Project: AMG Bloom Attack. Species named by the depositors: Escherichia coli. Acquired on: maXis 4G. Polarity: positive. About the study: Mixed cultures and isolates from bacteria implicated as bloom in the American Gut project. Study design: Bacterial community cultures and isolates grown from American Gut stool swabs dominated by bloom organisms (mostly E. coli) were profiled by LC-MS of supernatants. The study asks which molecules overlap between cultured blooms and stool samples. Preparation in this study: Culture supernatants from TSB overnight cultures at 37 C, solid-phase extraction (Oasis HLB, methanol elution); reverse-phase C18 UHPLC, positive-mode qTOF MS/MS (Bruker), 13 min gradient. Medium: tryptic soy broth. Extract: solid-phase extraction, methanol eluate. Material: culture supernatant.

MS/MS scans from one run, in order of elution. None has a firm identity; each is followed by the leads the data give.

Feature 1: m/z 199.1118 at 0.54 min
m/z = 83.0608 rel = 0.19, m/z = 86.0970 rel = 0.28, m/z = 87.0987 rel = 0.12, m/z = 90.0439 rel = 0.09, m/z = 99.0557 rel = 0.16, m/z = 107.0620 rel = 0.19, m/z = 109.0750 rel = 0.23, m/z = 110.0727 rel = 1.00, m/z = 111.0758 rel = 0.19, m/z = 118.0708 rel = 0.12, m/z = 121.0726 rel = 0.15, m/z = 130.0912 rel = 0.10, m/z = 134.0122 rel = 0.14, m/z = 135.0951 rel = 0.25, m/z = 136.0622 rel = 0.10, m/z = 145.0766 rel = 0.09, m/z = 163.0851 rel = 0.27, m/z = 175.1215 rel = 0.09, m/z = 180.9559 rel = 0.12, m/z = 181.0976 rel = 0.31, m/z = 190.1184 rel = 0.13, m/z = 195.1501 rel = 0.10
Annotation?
Mass differences fit CH2O2 + H2O to 135.0951.

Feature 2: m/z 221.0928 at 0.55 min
m/z = 84.0813 rel = 0.37 id = C5H10N+, m/z = 86.0962 rel = 0.10, m/z = 104.0530 rel = 0.17, m/z = 107.0492 rel = 0.39 id = C7H7O+, m/z = 110.0657 rel = 0.10, m/z = 115.0506 rel = 0.19 id = C4H7N2O2+, m/z = 129.1050 rel = 0.29, m/z = 130.0649 rel = 0.13 id = C9H8N+ (C2H5NO3 lost), m/z = 132.0433 rel = 0.40 id = C8H6NO+ (C3H7NO2 lost), m/z = 136.0741 rel = 0.19 id = C8H10NO+ (C3H3NO2 lost), m/z = 147.0499 rel = 0.10, m/z = 147.1171 rel = 0.12, m/z = 156.0804 rel = 0.08, m/z = 157.0765 rel = 0.29 id = C10H9N2+ (CH2O2 + H2O lost), m/z = 158.0597 rel = 0.45 id = C10H8NO+ (CH5NO2 lost), m/z = 159.0649 rel = 0.07, m/z = 175.0882 rel = 1.00, m/z = 176.0944 rel = 0.11, m/z = 176.1166 rel = 0.08, m/z = 193.1011 rel = 0.13, m/z = 204.0666 rel = 0.07 id = C11H10NO3+ (NH3 lost), m/z = 221.0926 rel = 0.53 id = C11H13N2O3+ precursor
What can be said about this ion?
Likely formula C11H12N2O3 ([M+H]+, ion C11H13N2O3+).
Ranked candidates for C11H12N2O3 [M+H]+: Oxindolylalanine, NC(CC1C(=O)Nc2ccccc21)C(=O)O 0.19; O=C1CNC(=O)C(Cc2ccc(O)cc2)N1 0.03; not listed 0.78

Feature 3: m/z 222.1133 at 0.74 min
m/z = 81.0424 rel = 0.04, m/z = 84.0800 rel = 0.06 id = C5H10N+, m/z = 111.0713 rel = 0.05, m/z = 115.0609 rel = 0.06, m/z = 116.0564 rel = 0.05, m/z = 118.0651 rel = 0.04 id = C8H8N+, m/z = 119.0711 rel = 0.15 id = C5H11O3+, m/z = 129.1046 rel = 0.09, m/z = 131.0543 rel = 0.04, m/z = 143.0660 rel = 0.05, m/z = 143.1166 rel = 0.08, m/z = 143.1886 rel = 0.06, m/z = 151.0796 rel = 0.06, m/z = 158.0951 rel = 0.20 id = C11H12N+ (CH2O2 + H2O lost), m/z = 171.1192 rel = 0.07, m/z = 176.1076 rel = 1.00 id = C11H14NO+ (CH2O2 lost), m/z = 177.0399 rel = 0.04, m/z = 177.1137 rel = 0.08, m/z = 202.0540 rel = 0.05, m/z = 207.1317 rel = 0.06, m/z = 211.1094 rel = 0.04, m/z = 222.1161 rel = 0.30
Best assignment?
Likely formula C12H15NO3 ([M+H]+, ion C12H16NO3+).

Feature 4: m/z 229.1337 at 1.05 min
m/z = 84.0773 rel = 0.05, m/z = 85.0388 rel = 0.08 id = C3H5N2O+, m/z = 86.0967 rel = 0.11 id = C5H12N+, m/z = 103.0539 rel = 0.05 id = C8H7+, m/z = 105.0699 rel = 1.00 id = C8H9+, m/z = 105.0973 rel = 0.05, m/z = 106.0714 rel = 0.06, m/z = 116.0697 rel = 0.13, m/z = 120.0621 rel = 0.04, m/z = 129.1016 rel = 0.13 id = C6H13N2O+, m/z = 141.9870 rel = 0.05, m/z = 142.1041 rel = 0.05, m/z = 156.0819 rel = 0.04 id = C11H10N+ (C3H7NO lost), m/z = 163.0695 rel = 0.05, m/z = 181.0954 rel = 0.06, m/z = 181.9464 rel = 0.04, m/z = 185.1646 rel = 0.07, m/z = 189.0164 rel = 0.05, m/z = 196.1351 rel = 0.06, m/z = 197.1384 rel = 0.06, m/z = 211.1054 rel = 0.04, m/z = 229.1336 rel = 1.00 id = C14H17N2O+ precursor
Annotation?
Ion formula probably C14H17N2O+.

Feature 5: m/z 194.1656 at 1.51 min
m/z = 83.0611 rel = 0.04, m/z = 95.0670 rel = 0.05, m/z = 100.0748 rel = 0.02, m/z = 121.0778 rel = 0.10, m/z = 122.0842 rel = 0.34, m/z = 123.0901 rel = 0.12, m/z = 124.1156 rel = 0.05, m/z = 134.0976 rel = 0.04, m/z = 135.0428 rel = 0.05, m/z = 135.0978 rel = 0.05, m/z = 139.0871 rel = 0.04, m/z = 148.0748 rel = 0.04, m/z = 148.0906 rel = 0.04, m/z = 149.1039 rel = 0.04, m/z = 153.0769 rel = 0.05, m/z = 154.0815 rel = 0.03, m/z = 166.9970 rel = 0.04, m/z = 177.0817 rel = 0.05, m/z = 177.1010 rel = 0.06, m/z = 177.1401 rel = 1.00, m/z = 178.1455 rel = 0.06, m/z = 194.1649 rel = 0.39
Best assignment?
Composition C11H20N3+; not identified further. This scan alone may not settle the call.

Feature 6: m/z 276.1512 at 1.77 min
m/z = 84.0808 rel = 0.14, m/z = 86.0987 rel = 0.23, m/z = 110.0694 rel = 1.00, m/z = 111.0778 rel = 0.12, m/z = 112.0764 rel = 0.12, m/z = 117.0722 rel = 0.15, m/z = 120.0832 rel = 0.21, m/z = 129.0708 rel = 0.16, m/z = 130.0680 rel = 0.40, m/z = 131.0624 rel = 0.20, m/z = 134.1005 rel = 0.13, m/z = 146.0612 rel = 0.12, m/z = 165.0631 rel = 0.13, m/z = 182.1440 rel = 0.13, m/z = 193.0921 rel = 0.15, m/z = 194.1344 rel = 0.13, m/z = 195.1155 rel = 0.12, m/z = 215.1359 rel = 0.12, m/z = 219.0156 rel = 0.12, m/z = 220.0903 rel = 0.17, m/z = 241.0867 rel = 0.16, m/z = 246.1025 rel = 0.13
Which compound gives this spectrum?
Fragments with one fitting formula: 84.0808 C5H10N+.

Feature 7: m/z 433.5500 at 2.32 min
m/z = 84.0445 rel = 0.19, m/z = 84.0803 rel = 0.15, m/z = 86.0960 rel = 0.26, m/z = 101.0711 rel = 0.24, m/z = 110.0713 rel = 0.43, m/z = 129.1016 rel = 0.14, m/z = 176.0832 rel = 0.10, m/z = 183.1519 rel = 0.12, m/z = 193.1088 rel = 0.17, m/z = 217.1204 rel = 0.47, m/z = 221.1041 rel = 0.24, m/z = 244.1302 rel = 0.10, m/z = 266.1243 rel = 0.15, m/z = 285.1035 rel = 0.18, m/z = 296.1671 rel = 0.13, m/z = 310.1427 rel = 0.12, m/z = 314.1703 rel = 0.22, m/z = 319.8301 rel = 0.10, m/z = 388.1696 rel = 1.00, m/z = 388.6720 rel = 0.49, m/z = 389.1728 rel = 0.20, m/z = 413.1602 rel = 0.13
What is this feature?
Fragments with one fitting formula: 101.0711 C4H9N2O+, 86.0960 C5H12N+, 84.0803 C5H10N+, 84.0445 C4H6NO+. Commonly read as 86.0960 (leucine or isoleucine immonium), 84.0445 (glutamate or glutamine fragment), though other structures fit.

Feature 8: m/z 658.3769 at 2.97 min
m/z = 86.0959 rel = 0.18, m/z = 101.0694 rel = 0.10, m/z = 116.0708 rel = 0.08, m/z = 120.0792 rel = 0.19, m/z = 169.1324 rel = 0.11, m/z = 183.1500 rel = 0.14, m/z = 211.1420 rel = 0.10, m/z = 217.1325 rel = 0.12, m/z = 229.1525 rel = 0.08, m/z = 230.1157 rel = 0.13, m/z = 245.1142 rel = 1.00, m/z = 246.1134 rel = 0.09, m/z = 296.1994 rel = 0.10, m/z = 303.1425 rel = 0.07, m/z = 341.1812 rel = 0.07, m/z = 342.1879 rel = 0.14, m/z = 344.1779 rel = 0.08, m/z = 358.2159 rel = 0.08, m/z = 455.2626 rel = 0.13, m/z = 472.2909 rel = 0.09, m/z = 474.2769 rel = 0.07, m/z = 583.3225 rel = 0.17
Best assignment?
Fragments with one fitting formula: 116.0708 C5H10NO2+, 101.0694 C4H9N2O+, 86.0959 C5H12N+. Commonly read as 86.0959 (leucine or isoleucine immonium), though other structures fit.

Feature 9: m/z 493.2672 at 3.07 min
m/z = 124.0765 rel = 0.06 id = C7H10NO+, m/z = 138.0542 rel = 0.04 id = C7H8NO2+, m/z = 154.1225 rel = 0.08 id = C9H16NO+, m/z = 194.1186 rel = 0.90 id = C11H16NO2+, m/z = 195.1198 rel = 0.12, m/z = 215.1407 rel = 0.13, m/z = 223.1435 rel = 0.57 id = C12H19N2O2+, m/z = 224.1484 rel = 0.10, m/z = 251.1416 rel = 0.08 id = C18H19O+, m/z = 252.1397 rel = 0.05 id = C17H18NO+, m/z = 269.1515 rel = 0.24, m/z = 270.1637 rel = 0.04 id = C9H24N3O6+, m/z = 279.1346 rel = 1.00 id = C14H19N2O4+, m/z = 280.1374 rel = 0.16, m/z = 348.1954 rel = 0.21 id = C23H26NO2+, m/z = 349.1965 rel = 0.05, m/z = 376.1864 rel = 0.35 id = C19H26N3O5+, m/z = 377.1908 rel = 0.07, m/z = 447.2588 rel = 0.15 id = C23H35N4O5+ (CH2O2 lost), m/z = 448.2677 rel = 0.07, m/z = 475.2469 rel = 0.05, m/z = 493.2645 rel = 0.16 id = C24H37N4O7+ precursor
Annotation?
Likely formula C24H36N4O7 ([M+H]+, ion C24H37N4O7+).

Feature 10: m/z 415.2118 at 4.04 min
m/z = 84.0802 rel = 0.04, m/z = 107.0915 rel = 0.05, m/z = 117.0705 rel = 0.04, m/z = 119.0852 rel = 1.00 id = C9H11+, m/z = 120.0852 rel = 0.11, m/z = 121.0947 rel = 0.06, m/z = 128.0604 rel = 0.06, m/z = 129.0577 rel = 0.05, m/z = 131.0775 rel = 0.04, m/z = 133.0745 rel = 0.09, m/z = 133.1020 rel = 0.04, m/z = 135.0801 rel = 0.18 id = C9H11O+, m/z = 147.0602 rel = 0.06, m/z = 158.1051 rel = 0.04, m/z = 280.8789 rel = 0.05, m/z = 288.0466 rel = 0.08, m/z = 331.2317 rel = 0.04, m/z = 373.1661 rel = 0.04, m/z = 377.7205 rel = 0.04, m/z = 378.1234 rel = 0.04, m/z = 389.9188 rel = 0.05, m/z = 408.1034 rel = 0.04
Identity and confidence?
Likely formula C24H30O6 ([M+H]+, ion C24H31O6+).

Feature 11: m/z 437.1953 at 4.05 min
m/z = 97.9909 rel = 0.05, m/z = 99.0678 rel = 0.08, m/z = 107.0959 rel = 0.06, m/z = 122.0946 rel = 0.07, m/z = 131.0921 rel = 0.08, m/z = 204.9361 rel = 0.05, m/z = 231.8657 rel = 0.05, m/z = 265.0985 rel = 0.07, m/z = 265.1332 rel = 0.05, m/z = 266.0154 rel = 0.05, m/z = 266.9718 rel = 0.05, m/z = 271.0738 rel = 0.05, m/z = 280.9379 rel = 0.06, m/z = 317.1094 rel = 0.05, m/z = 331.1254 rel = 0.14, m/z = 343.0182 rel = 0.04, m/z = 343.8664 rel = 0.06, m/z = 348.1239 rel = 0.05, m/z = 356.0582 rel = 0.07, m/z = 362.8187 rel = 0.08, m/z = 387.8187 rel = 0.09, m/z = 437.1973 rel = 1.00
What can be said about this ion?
Ion formula probably C24H30NaO6+. This ion alone may not settle the call.

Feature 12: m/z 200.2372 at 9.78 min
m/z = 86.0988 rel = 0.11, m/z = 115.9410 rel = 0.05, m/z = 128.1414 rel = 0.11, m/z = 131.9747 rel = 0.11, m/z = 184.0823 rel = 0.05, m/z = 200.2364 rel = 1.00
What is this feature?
Ion formula probably C13H30N+.
